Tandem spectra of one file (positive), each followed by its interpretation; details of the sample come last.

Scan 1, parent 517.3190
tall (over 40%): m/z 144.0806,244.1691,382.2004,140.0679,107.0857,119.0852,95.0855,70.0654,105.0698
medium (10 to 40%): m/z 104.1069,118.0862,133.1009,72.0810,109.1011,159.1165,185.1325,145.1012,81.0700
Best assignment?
By mass alone: 159.1165 C12H15+, 145.1012 C11H13+, 144.0806 C10H10N+, 133.1009 C10H13+, 119.0852 C9H11+, 118.0862 C5H12NO2+, 109.1011 C8H13+, 107.0857 C8H11+, 105.0698 C8H9+, 104.1069 C5H14NO+, 95.0855 C7H11+, 81.0700 C6H9+, 72.0810 C4H10N+, 70.0654 C4H8N+. No formula scored well. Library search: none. Eluted at 3.6 min.

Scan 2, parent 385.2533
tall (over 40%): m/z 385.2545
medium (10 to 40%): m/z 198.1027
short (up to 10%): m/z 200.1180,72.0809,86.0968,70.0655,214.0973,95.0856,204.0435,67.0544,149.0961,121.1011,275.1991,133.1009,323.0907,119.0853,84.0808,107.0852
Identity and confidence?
By mass alone: 133.1009 C10H13+, 121.1011 C9H13+, 119.0853 C9H11+, 107.0852 C8H11+, 95.0856 C7H11+, 86.0968 C5H12N+, 84.0808 C5H10N+, 72.0809 C4H10N+, 70.0655 C4H8N+, 67.0544 C5H7+. No formula scored well. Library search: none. Eluted at 3.6 min.

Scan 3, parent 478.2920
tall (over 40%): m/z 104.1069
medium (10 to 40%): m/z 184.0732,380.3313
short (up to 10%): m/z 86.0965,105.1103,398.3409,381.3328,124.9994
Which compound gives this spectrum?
Ion C23H45NO7P+, likely [M+H]+ of C23H44NO7P; structure open. Likely class: Glycerophospholipids. Eluted at 3.5 min.
Assigned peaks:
  86.0965 C5H12N+
  104.1069 C5H14NO+
  184.0732 C5H15NO4P+

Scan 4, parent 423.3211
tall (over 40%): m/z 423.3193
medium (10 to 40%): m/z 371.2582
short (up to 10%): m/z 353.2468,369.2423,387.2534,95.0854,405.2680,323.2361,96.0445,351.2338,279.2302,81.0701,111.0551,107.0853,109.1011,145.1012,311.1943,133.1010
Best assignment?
Ion formula probably C24H43N2O4+. This ion alone may not settle the call. Eluted at 3.6 min.

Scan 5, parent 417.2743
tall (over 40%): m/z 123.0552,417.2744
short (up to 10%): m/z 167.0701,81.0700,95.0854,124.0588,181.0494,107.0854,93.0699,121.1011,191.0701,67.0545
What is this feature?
By mass alone: 95.0854 C7H11+, 81.0700 C6H9+. Ranked ion formulas (unconfirmed): C24H37N2O4+, score 0.41. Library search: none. Eluted at 3.6 min.

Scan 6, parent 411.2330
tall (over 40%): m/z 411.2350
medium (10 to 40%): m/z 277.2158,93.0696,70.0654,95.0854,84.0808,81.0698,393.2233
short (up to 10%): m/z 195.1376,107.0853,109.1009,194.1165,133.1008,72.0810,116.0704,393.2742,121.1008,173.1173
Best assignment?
Mass differences fit H2O to 393.2233. By mass alone: 133.1008 C10H13+, 121.1008 C9H13+, 116.0704 C5H10NO2+, 109.1009 C8H13+, 107.0853 C8H11+, 95.0854 C7H11+, 93.0696 C7H9+, 84.0808 C5H10N+, 81.0698 C6H9+, 72.0810 C4H10N+, 70.0654 C4H8N+. No formula scored well. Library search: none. Eluted at 3.6 min.

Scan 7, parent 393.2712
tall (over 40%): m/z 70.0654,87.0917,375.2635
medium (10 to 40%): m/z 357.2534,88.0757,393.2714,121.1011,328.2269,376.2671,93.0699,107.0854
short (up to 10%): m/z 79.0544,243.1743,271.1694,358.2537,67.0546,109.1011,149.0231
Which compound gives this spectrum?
Ion C22H37N2O4+, likely [M+H]+ of C22H36N2O4; structure open. Eluted at 3.6 min.
Assigned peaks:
  67.0546 C5H7+
  70.0654 C4H8N+
  79.0544 C6H7+
  87.0917 C4H11N2+
  88.0757 C4H10NO+
  93.0699 C7H9+
  107.0854 C8H11+
  109.1011 C8H13+
  121.1011 C9H13+
  149.0231 C8H5O3+
  243.1743 C17H23O+
  328.2269 C21H30NO2+ (CH7NO2 lost)
  357.2534 C22H33N2O2+ (2 H2O lost)
  375.2635 C22H35N2O3+ (H2O lost)
  393.2714 C22H37N2O4+ precursor

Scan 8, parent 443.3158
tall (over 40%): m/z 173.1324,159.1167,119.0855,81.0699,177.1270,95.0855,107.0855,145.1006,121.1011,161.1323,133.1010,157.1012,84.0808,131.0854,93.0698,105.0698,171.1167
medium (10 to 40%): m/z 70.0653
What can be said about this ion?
By mass alone: 173.1324 C13H17+, 171.1167 C13H15+, 161.1323 C12H17+, 159.1167 C12H15+, 157.1012 C12H13+, 145.1006 C11H13+, 133.1010 C10H13+, 131.0854 C10H11+, 121.1011 C9H13+, 119.0855 C9H11+, 107.0855 C8H11+, 105.0698 C8H9+, 95.0855 C7H11+, 93.0698 C7H9+, 84.0808 C5H10N+, 81.0699 C6H9+, 70.0653 C4H8N+. Ranked ion formulas (unconfirmed): C29H39N4+, score 0.13. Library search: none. Eluted at 3.6 min.

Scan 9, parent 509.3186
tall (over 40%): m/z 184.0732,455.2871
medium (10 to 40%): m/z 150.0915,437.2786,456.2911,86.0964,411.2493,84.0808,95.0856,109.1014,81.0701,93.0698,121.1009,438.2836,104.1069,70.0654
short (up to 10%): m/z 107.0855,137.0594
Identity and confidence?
Mass differences fit 3 H2O to 455.2871. By mass alone: 121.1009 C9H13+, 109.1014 C8H13+, 107.0855 C8H11+, 104.1069 C5H14NO+, 95.0856 C7H11+, 93.0698 C7H9+, 86.0964 C5H12N+, 84.0808 C5H10N+, 81.0701 C6H9+, 70.0654 C4H8N+. No formula scored well. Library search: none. Eluted at 3.6 min.

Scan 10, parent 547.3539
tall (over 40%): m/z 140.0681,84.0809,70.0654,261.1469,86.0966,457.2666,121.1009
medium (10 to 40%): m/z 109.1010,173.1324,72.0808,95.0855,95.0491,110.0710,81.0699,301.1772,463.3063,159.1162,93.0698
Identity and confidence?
By mass alone: 173.1324 C13H17+, 159.1162 C12H15+, 121.1009 C9H13+, 110.0710 C5H8N3+, 109.1010 C8H13+, 95.0855 C7H11+, 93.0698 C7H9+, 86.0966 C5H12N+, 84.0809 C5H10N+, 81.0699 C6H9+, 72.0808 C4H10N+, 70.0654 C4H8N+. No formula scored well. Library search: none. Eluted at 3.5 min.

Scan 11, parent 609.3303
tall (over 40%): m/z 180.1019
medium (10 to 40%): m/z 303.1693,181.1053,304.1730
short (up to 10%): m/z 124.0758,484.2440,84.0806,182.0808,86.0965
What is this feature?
Ion C33H45N4O7+, likely [M+H]+ of C33H44N4O7; structure open. Likely class: Tetrapyrroles and derivatives. Eluted at 3.6 min.
Ranked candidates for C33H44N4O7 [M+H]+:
  CCC1=C(C)C(Cc2[nH]c(Cc3[nH]c(CC4NC(=O)C(C)=C4CCO)c(C)c3CCC(=O)O)c(CCC(=O)O)c2C)NC1=O, p=30%
  CC=C1C(=O)NC(Cc2[nH]c(Cc3[nH]c(=CC4NC(=O)C(C)C4CC)c(=CO)c3CCC(=O)O)c(CCC(=O)O)c2C)C1C, p=4%
  CCC1C(=O)NC(Cc2[nH]c(Cc3[nH]c(C=C4NC(=O)C(C)C4CC)c(C)c3CCC(=O)O)c(CCC(=O)O)c2C)C1=CO, p=4%
  something else, p=62%
Assigned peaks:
  124.0758 C7H10NO+
  180.1019 C10H14NO2+
  303.1693 C17H23N2O3+
  484.2440 C26H34N3O6+

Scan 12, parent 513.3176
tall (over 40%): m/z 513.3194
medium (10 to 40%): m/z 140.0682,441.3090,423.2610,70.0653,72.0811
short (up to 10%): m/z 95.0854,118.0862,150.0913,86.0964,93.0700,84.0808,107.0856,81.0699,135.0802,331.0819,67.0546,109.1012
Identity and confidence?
By mass alone: 118.0862 C5H12NO2+, 109.1012 C8H13+, 107.0856 C8H11+, 95.0854 C7H11+, 93.0700 C7H9+, 86.0964 C5H12N+, 84.0808 C5H10N+, 81.0699 C6H9+, 72.0811 C4H10N+, 70.0653 C4H8N+, 67.0546 C5H7+. No formula scored well. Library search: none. Eluted at 3.6 min.

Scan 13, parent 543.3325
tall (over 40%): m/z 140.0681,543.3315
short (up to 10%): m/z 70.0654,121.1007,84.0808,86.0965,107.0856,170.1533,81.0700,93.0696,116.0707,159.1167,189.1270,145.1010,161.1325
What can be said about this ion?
By mass alone: 121.1007 C9H13+, 84.0808 C5H10N+, 70.0654 C4H8N+. No formula scored well. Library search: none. Eluted at 3.7 min.

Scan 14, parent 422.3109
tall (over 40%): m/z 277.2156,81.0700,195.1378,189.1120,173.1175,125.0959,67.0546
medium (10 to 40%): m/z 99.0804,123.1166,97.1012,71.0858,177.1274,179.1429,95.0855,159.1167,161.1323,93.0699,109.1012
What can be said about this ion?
Likely the lipid MG 18:1;O3 (C21H40O7, [M+NH4]+). Eluted at 3.7 min.
Assigned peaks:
  67.0546 C5H7+
  71.0858 C5H11+
  81.0700 C6H9+
  93.0699 C7H9+
  95.0855 C7H11+
  97.1012 C7H13+
  99.0804 C6H11O+
  109.1012 C8H13+
  123.1166 C9H15+
  125.0959 C8H13O+
  159.1167 C12H15+
  161.1323 C12H17+
  173.1175 C9H17O3+
  177.1274 C12H17O+
  179.1429 C12H19O+
  189.1120 C9H17O4+
  195.1378 C12H19O2+
  277.2156 C18H29O2+

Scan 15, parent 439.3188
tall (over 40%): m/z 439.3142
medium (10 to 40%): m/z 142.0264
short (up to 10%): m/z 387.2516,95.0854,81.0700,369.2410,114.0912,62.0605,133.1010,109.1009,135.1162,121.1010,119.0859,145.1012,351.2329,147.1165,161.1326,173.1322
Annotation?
By mass alone: 173.1322 C13H17+, 161.1326 C12H17+, 147.1165 C11H15+, 145.1012 C11H13+, 135.1162 C10H15+, 133.1010 C10H13+, 121.1010 C9H13+, 119.0859 C9H11+, 109.1009 C8H13+, 95.0854 C7H11+, 81.0700 C6H9+, 62.0605 C2H8NO+. No formula scored well. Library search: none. Eluted at 3.6 min.

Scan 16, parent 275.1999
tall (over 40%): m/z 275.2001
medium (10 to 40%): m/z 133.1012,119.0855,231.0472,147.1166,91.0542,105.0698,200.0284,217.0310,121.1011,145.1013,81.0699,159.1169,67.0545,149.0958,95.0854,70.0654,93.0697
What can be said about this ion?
By mass alone: 159.1169 C12H15+, 147.1166 C11H15+, 145.1013 C11H13+, 133.1012 C10H13+, 121.1011 C9H13+, 119.0855 C9H11+, 105.0698 C8H9+, 95.0854 C7H11+, 93.0697 C7H9+, 91.0542 C7H7+, 81.0699 C6H9+, 70.0654 C4H8N+, 67.0545 C5H7+. No formula scored well. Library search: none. Eluted at 3.7 min.

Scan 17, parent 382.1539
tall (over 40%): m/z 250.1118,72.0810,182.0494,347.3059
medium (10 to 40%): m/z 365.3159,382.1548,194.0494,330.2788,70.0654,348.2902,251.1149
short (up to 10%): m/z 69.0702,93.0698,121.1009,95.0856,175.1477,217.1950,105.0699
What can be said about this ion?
[M+H]+ of C16H23N5O4S, probably CSc1nc(NCC=C(C)C)c2ncn(C3OC(CO)C(O)C3O)c2n1. Likely class: Purine nucleosides. Eluted at 3.7 min.
Ranked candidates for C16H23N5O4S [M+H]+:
  CSc1nc(NCC=C(C)C)c2ncn(C3OC(CO)C(O)C3O)c2n1, p=74%
  something else, p=26%
Assigned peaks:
  69.0702 C5H9+ (*CC=C(C)C)
  70.0654 C4H8N+
  72.0810 C4H10N+
  93.0698 C7H9+
  95.0856 C7H11+
  105.0699 C8H9+
  121.1009 C9H13+
  175.1477 C13H19+
  182.0494 C6H8N5S+
  194.0494 C7H8N5S+
  250.1118 C11H16N5S+ (*n1cnc2c(NCC=C(C)C)nc(SC)nc21)
  382.1548 C16H24N5O4S+ precursor

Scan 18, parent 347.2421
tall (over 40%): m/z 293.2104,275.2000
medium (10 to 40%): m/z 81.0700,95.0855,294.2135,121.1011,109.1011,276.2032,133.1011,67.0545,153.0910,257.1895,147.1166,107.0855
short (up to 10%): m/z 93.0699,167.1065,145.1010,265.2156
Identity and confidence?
Ion C18H35O6+, likely [M+H]+ of C18H34O6; structure open. Likely class: Fatty Acyls. Eluted at 3.7 min.
Ranked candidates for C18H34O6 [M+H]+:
  Phloionic acid, O=C(O)CCCCCCCC(O)C(O)CCCCCCCC(=O)O, p=30%
  something else, p=70%
Assigned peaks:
  67.0545 C5H7+
  81.0700 C6H9+
  93.0699 C7H9+
  95.0855 C7H11+
  107.0855 C8H11+
  109.1011 C8H13+
  121.1011 C9H13+
  133.1011 C10H13+
  145.1010 C11H13+
  147.1166 C11H15+
  153.0910 C9H13O2+
  167.1065 C10H15O2+
  257.1895 C18H25O+ (H10O5 lost)
  265.2156 C17H29O2+ (CH6O4 lost)
  275.2000 C18H27O2+ (H8O4 lost)
  293.2104 C18H29O3+ (3 H2O lost)

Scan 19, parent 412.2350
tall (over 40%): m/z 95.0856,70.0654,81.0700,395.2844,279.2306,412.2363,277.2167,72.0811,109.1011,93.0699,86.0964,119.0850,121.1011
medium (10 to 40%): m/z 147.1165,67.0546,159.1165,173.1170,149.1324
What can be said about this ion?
By mass alone: 159.1165 C12H15+, 149.1324 C11H17+, 147.1165 C11H15+, 121.1011 C9H13+, 119.0850 C9H11+, 109.1011 C8H13+, 95.0856 C7H11+, 93.0699 C7H9+, 86.0964 C5H12N+, 81.0700 C6H9+, 72.0811 C4H10N+, 70.0654 C4H8N+, 67.0546 C5H7+. No formula scored well. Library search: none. Eluted at 3.5 min.

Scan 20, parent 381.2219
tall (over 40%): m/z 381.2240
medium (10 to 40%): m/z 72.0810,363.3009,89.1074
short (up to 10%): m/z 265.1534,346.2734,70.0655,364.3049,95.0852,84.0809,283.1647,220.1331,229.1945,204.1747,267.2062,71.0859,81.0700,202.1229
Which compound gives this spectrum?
By mass alone: 95.0852 C7H11+, 89.1074 C4H13N2+, 84.0809 C5H10N+, 81.0700 C6H9+, 72.0810 C4H10N+, 71.0859 C5H11+, 70.0655 C4H8N+. No formula scored well. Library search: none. Eluted at 3.6 min.

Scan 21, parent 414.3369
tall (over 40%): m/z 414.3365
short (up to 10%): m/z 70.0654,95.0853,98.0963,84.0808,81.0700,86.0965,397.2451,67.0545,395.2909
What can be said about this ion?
Ion formula probably C27H44NO2+. Eluted at 3.6 min.
Ranked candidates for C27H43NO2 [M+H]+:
  Ebeiedinone, CC1CCC2C(C)C3CCC4C(CC5C4CC(=O)C4CC(O)CCC45C)C3CN2C1, p=17%
  CC1CCC(C(C)C2CC(=O)C3=C4CCC5CC(O)CCC5(C)C4CCC32C)NC1, p=9%
  CC1CC2(CCC3C1CC1C3CCC3CC(=O)CCC31C)OC1CCCNC1C2C, p=8%
  something else, p=66%
Assigned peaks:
  67.0545 C5H7+
  70.0654 C4H8N+
  81.0700 C6H9+
  84.0808 C5H10N+
  86.0965 C5H12N+
  95.0853 C7H11+
  98.0963 C6H12N+
  414.3365 C27H44NO2+ precursor

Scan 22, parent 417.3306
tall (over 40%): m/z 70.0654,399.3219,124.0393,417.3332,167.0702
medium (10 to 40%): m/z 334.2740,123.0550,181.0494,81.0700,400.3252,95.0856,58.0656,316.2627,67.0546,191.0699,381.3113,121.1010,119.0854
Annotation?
Mass differences fit H2O to 399.3219, 2 H2O to 381.3113. By mass alone: 121.1010 C9H13+, 119.0854 C9H11+, 95.0856 C7H11+, 81.0700 C6H9+, 70.0654 C4H8N+, 67.0546 C5H7+, 58.0656 C3H8N+. No formula scored well. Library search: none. Eluted at 3.7 min.

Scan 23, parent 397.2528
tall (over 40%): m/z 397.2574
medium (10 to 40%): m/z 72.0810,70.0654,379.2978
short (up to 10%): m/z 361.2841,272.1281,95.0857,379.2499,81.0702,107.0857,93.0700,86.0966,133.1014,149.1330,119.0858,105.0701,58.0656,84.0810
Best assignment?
By mass alone: 149.1330 C11H17+, 133.1014 C10H13+, 119.0858 C9H11+, 107.0857 C8H11+, 105.0701 C8H9+, 95.0857 C7H11+, 93.0700 C7H9+, 86.0966 C5H12N+, 84.0810 C5H10N+, 81.0702 C6H9+, 72.0810 C4H10N+, 70.0654 C4H8N+, 58.0656 C3H8N+. No formula scored well. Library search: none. Eluted at 3.6 min.

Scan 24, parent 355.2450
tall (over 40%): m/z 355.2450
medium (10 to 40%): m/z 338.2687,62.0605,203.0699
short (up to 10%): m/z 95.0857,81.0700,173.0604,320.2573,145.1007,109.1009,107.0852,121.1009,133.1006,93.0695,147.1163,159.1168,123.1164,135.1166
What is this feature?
By mass alone: 159.1168 C12H15+, 147.1163 C11H15+, 145.1007 C11H13+, 135.1166 C10H15+, 133.1006 C10H13+, 123.1164 C9H15+, 121.1009 C9H13+, 109.1009 C8H13+, 107.0852 C8H11+, 95.0857 C7H11+, 93.0695 C7H9+, 81.0700 C6H9+, 62.0605 C2H8NO+. No formula scored well. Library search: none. Eluted at 3.6 min.

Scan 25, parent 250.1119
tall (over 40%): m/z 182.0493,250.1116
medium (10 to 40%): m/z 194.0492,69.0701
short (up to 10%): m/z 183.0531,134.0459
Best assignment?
[M+H]+ of C11H15N5S; best candidate, uncertain: N-(3-methylbut-2-enyl)-2-methylsulfanyl-7H-purin-6-amine, CSc1nc(NCC=C(C)C)c2[nH]cnc2n1. Eluted at 3.6 min.
Ranked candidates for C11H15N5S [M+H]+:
  N-(3-methylbut-2-enyl)-2-methylsulfanyl-7H-purin-6-amine, CSc1nc(NCC=C(C)C)c2[nH]cnc2n1, p=62%
  something else, p=38%
Assigned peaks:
  69.0701 C5H9+
  182.0493 C6H8N5S+ (C5H8 lost)
  194.0492 C7H8N5S+ (C4H8 lost)
  250.1116 C11H16N5S+ precursor

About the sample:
Organism or sample type: Mus musculus
Mass spectrometer: Q Exactive
Sample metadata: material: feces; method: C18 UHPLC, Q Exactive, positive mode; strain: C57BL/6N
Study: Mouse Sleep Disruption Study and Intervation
